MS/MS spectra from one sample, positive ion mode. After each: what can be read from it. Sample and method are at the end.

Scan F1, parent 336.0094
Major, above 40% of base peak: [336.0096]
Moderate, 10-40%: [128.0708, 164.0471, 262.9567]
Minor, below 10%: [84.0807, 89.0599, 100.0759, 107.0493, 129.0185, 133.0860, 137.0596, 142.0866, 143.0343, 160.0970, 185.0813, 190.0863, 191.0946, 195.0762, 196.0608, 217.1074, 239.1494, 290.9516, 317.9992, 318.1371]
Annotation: Losses from the precursor: H2O to 317.9992, C2H7N to 290.9516. Candidate ion formulas, none certain: C8H12NNaO10P+ (74% of fragment height); C9H12ClNNaO9+ (74% of fragment height). The first would be C8H12NO10P as [M+Na]+. Assuming C8H12NNaO10P+: assigned ions: 317.9992 C8H10NNaO9P+, 290.9516 C6H5NaO10P+, 262.9567 C5H5NaO9P+, 164.0471 C5H11NO3P+, 143.0343 C6H7O4+, 129.0185 C5H5O4+, 128.0708 C6H10NO2+, 107.0493 C7H7O+, 100.0759 C5H10NO+, 89.0599 C4H9O2+. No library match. Retention time: 1.9 min.

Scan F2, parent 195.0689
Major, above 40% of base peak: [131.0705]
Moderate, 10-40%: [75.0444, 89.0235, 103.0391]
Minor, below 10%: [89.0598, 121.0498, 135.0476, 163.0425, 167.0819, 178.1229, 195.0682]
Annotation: C7H15O4S+; most likely C7H14O4S as [M+H]+. No structure assigned. Retention time: 1.9 min.
Annotated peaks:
- 75.0444 C3H7O2+
- 89.0235 C3H5O3+
- 89.0598 C4H9O2+
- 103.0391 C4H7O3+ (C3H8OS lost)
- 131.0705 C6H11O3+ (CH4OS lost)
- 135.0476 C5H11O2S+ (C2H4O2 lost)
- 163.0425 C6H11O3S+ (CH4O lost)
- 195.0682 C7H15O4S+ (precursor)

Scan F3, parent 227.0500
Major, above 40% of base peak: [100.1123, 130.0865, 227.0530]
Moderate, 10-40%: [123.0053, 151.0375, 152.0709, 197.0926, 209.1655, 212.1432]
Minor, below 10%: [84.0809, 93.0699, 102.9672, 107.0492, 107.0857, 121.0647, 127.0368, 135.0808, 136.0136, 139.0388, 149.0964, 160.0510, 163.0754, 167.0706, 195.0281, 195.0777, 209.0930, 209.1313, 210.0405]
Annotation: Low-mass fragments fit 167.0706 C9H11O3+, 152.0709 C8H10NO2+, 139.0388 C7H7O3+, 135.0808 C9H11O+, 121.0647 C8H9O+, 107.0857 C8H11+, 107.0492 C7H7O+, 93.0699 C7H9+, 84.0809 C5H10N+. No formula scored well. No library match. Retention time: 1.9 min.

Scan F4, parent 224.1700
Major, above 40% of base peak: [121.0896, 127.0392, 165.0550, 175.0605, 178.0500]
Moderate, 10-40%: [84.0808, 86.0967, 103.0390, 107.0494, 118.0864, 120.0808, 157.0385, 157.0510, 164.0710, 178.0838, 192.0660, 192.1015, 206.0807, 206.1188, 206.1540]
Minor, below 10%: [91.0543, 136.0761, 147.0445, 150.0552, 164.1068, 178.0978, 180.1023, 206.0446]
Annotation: No formula scored well. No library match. Retention time: 1.9 min.

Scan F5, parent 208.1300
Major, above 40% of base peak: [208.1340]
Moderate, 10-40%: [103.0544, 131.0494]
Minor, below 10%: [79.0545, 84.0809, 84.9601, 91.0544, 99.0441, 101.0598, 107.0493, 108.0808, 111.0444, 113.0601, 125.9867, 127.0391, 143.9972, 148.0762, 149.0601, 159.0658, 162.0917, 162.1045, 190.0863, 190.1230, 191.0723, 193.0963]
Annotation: No formula scored well. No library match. Retention time: 1.9 min.

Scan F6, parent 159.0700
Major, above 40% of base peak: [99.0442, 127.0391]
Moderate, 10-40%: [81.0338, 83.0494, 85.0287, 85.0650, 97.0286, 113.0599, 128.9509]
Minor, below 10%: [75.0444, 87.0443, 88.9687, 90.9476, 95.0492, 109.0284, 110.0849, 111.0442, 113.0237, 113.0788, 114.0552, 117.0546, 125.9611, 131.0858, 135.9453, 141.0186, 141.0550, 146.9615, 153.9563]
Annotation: Likely inorganic or metal-containing ion. A better scan would help confirm this. Retention time: 1.9 min.

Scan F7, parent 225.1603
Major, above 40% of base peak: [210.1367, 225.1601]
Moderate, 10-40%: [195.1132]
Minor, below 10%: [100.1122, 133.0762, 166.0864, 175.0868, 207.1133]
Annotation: Tentative composition C12H21N2O2+. Retention time: 1.9 min.
Annotated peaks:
- 195.1132 C10H15N2O2+ (C2H6 lost)
- 210.1367 C11H18N2O2+•
- 225.1601 C12H21N2O2+ (precursor)

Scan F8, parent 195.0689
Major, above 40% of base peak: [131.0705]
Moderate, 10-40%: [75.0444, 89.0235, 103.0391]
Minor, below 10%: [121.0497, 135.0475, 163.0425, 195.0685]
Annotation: C7H15O4S+; most likely C7H14O4S as [M+H]+. No structure assigned. Retention time: 2.0 min.
Annotated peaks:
- 75.0444 C3H7O2+
- 89.0235 C3H5O3+
- 103.0391 C4H7O3+ (C3H8OS lost)
- 131.0705 C6H11O3+ (CH4OS lost)
- 135.0475 C5H11O2S+ (C2H4O2 lost)
- 163.0425 C6H11O3S+ (CH4O lost)
- 195.0685 C7H15O4S+ (precursor)

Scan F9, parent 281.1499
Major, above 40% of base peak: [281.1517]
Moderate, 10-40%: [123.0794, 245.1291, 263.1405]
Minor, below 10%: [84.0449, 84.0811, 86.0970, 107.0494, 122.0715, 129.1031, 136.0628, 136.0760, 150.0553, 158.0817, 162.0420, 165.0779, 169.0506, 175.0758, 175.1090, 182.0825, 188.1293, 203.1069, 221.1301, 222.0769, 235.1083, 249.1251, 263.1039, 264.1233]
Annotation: Losses from the precursor: H2O to 263.1405, 2 H2O to 245.1291. Low-mass fragments fit 158.0817 C7H12NO3+, 136.0760 C8H10NO+, 122.0715 C6H8N3+, 107.0494 C7H7O+, 86.0970 C5H12N+, 84.0811 C5H10N+. No formula scored well. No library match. Retention time: 2.0 min.

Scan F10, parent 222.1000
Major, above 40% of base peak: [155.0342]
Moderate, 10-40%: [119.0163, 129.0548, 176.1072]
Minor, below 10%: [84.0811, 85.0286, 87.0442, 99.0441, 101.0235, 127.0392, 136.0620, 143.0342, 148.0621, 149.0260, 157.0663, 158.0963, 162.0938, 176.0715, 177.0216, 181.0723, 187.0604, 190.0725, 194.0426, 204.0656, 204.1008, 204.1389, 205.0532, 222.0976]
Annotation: Tentative composition C8H16NO6+. Retention time: 2.0 min.
Annotated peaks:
- 99.0441 C5H7O2+
- 101.0235 C4H5O3+
- 129.0548 C6H9O3+ (C2H7NO3 lost)
- 155.0342 C7H7O4+ (CH9NO2 lost)
- 187.0604 C8H11O5+ (H2O + NH3 lost)
- 222.0976 C8H16NO6+ (precursor)

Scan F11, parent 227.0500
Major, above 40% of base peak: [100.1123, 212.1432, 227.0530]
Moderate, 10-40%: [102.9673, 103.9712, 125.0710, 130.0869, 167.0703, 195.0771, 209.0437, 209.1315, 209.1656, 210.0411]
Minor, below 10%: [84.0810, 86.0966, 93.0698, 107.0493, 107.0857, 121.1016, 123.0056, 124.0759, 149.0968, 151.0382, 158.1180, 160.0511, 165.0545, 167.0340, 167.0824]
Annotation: Low-mass fragments fit 125.0710 C6H9N2O+, 124.0759 C7H10NO+, 107.0857 C8H11+, 107.0493 C7H7O+, 93.0698 C7H9+, 84.0810 C5H10N+. No formula scored well. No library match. Retention time: 2.0 min.

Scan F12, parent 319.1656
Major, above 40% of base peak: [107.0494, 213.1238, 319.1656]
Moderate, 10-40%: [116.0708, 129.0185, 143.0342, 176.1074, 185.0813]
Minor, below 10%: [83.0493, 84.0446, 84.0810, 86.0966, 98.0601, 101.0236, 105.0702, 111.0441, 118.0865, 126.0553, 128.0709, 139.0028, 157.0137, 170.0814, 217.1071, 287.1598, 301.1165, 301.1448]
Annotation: C17H23N2O4+; most likely C17H22N2O4 as [M+H]+. No structure assigned. Retention time: 2.0 min.
Annotated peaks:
- 107.0494 C7H7O+
- 116.0708 C5H10NO2+
- 129.0185 C5H5O4+
- 143.0342 C6H7O4+
- 176.1074 C11H14NO+
- 185.0813 C9H13O4+
- 213.1238 C10H17N2O3+
- 319.1656 C17H23N2O4+ (precursor)

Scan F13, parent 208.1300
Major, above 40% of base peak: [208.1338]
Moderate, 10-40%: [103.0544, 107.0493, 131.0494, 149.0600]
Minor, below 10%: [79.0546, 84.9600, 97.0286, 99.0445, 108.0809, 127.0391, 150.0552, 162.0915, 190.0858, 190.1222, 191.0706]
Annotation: No formula scored well. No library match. Retention time: 2.0 min.

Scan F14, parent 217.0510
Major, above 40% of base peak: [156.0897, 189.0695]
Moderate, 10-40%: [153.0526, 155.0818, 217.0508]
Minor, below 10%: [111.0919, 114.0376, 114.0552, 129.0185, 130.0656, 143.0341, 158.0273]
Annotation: The ion is C7H14NaO4S+. This ion alone may not settle the call. Much of the strong signal is not assigned to this ion. Retention time: 2.0 min.

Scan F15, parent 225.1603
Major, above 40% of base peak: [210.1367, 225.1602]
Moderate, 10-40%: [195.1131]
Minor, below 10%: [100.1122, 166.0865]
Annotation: Tentative composition C12H21N2O2+. Retention time: 2.0 min.
Annotated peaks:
- 195.1131 C10H15N2O2+ (C2H6 lost)
- 210.1367 C11H18N2O2+•
- 225.1602 C12H21N2O2+ (precursor)

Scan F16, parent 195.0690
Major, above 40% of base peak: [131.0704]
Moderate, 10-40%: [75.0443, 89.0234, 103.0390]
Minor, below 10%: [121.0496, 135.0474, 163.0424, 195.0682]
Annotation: C7H15O4S+; most likely C7H14O4S as [M+H]+. No structure assigned. Retention time: 2.1 min.
Annotated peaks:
- 75.0443 C3H7O2+
- 89.0234 C3H5O3+
- 103.0390 C4H7O3+ (C3H8OS lost)
- 131.0704 C6H11O3+ (CH4OS lost)
- 135.0474 C5H11O2S+ (C2H4O2 lost)
- 163.0424 C6H11O3S+ (CH4O lost)
- 195.0682 C7H15O4S+ (precursor)

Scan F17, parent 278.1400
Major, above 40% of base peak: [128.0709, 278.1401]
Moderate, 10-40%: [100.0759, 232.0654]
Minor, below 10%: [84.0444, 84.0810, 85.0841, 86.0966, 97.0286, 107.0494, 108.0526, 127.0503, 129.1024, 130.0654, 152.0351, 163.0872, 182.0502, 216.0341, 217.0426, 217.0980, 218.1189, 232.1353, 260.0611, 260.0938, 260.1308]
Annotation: Low-mass fragments fit 128.0709 C6H10NO2+, 100.0759 C5H10NO+. No formula scored well. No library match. Retention time: 2.1 min.

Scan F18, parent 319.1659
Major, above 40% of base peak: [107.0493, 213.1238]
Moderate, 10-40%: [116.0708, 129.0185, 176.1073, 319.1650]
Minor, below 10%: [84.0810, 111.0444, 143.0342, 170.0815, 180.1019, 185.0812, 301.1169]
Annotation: C17H23N2O4+; most likely C17H22N2O4 as [M+H]+. No structure assigned. Retention time: 2.1 min.
Annotated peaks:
- 107.0493 C7H7O+
- 116.0708 C5H10NO2+
- 129.0185 C5H5O4+
- 143.0342 C6H7O4+
- 176.1073 C11H14NO+
- 185.0812 C9H13O4+
- 213.1238 C10H17N2O3+
- 319.1650 C17H23N2O4+ (precursor)

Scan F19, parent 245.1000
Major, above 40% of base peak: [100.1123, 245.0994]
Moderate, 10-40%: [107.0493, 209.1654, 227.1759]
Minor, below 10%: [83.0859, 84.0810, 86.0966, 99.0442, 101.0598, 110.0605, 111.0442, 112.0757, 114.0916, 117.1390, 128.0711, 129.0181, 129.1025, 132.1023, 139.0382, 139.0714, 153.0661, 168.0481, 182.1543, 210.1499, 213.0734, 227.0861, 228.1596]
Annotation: Low-mass fragments fit 114.0916 C6H12NO+, 107.0493 C7H7O+, 83.0859 C6H11+. No formula scored well. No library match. Retention time: 2.1 min.

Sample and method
Source given for the study: environmental samples
Instrument: Q Exactive
Sample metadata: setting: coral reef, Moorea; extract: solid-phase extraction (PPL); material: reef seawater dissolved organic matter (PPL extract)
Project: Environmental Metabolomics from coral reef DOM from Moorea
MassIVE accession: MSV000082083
